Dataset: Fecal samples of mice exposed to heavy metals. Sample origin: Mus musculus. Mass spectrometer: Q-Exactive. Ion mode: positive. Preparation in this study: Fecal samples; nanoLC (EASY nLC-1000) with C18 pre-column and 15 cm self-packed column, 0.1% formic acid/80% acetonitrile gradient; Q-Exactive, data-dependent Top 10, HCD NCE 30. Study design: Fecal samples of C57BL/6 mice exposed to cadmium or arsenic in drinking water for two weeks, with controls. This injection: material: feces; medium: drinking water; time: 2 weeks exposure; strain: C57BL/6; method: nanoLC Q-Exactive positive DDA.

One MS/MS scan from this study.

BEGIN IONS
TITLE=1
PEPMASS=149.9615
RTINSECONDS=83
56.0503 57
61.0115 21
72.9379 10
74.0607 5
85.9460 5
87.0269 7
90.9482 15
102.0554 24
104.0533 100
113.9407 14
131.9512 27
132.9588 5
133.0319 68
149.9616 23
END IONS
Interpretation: Likely inorganic or metal-containing ion. This scan alone may not settle the call. Confidence 0.78.
